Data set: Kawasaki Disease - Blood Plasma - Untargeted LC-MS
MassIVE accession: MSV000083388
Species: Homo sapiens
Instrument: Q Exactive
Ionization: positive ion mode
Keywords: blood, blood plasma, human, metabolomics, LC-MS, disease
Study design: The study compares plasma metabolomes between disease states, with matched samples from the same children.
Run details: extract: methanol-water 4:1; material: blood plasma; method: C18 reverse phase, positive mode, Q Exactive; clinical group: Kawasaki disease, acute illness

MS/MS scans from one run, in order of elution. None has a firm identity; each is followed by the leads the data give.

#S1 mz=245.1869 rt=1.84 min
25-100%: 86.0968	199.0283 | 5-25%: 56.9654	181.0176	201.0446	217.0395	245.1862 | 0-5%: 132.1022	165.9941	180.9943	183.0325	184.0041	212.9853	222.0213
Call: Tentatively Leucylleucine, CC(C)CC(N)C(=O)NC(CC(C)C)C(=O)O or a related isomer (C12H24N2O3, [M+H]+). Likely class: Carboxylic acids and derivatives.
Structure candidates for C12H24N2O3 [M+H]+, most likely first: 0.22 Leucylleucine, CC(C)CC(N)C(=O)NC(CC(C)C)C(=O)O; 0.07 H-Leu-Ile-OH, CCC(C)C(NC(=O)C(N)CC(C)C)C(=O)O; 0.05 Isoleucylisoleucine, CCC(C)C(N)C(=O)NC(C(=O)O)C(C)CC; 0.04 H-Ile-Leu-OH, CCC(C)C(N)C(=O)NC(CC(C)C)C(=O)O; 0.62 something else
Fragment ions: 86.0968 C5H12N+; 132.1022 C6H14NO2+; 245.1862 C12H25N2O3+ (precursor)

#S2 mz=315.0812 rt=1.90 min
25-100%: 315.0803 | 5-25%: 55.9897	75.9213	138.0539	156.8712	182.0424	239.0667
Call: [M+Na]+ of C10H16N2O8; best candidate, uncertain: EDTA, O=C(O)CN(CCN(CC(=O)O)CC(=O)O)CC(=O)O. Likely class: Carboxylic acids and derivatives.
Structure candidates for C10H16N2O8 [M+Na]+, most likely first: 0.62 EDTA, O=C(O)CN(CCN(CC(=O)O)CC(=O)O)CC(=O)O; 0.03 C=COON(CCN(CC(=O)O)CC(=O)O)OOC=C; 0.35 something else
Fragment ions: 182.0424 C6H9NNaO4+; 239.0667 C10H11N2O5+ loss of H5NaO3; 315.0803 C10H16N2NaO8+ (precursor)

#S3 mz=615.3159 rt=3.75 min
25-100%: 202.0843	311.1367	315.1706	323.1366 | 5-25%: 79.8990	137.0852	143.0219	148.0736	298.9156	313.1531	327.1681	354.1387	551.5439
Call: Likely formula C33H44N4O6 ([M+Na]+, ion C33H44N4NaO6+).
Structure candidates for C33H44N4O6 [M+Na]+, most likely first: 0.14 C=CC1=C(C)C(Cc2[nH]c(CC3=C(CCC(=O)O)C(C)C(=CC4NC(=O)C(C)C4CC)N3)c(CCC(=O)O)c2C)NC1=O; 0.86 something else
Fragment ions: 143.0219 C6H4N2NaO+; 148.0736 C7H11NNaO+; 202.0843 C10H13NNaO2+; 313.1531 C16H22N2NaO3+; 315.1706 C18H23N2O3+

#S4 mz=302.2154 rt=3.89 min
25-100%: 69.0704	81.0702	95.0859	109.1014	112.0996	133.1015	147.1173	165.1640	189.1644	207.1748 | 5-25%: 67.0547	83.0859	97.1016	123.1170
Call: Ion formula probably C16H32NO2S+.
Fragment ions: 67.0547 C5H7+; 69.0704 C5H9+; 81.0702 C6H9+; 83.0859 C6H11+; 95.0859 C7H11+; 97.1016 C7H13+; 109.1014 C8H13+; 123.1170 C9H15+; 133.1015 C10H13+; 147.1173 C11H15+; 165.1640 C12H21+; 189.1644 C14H21+; 207.1748 C14H23O+ loss of C2H9NOS
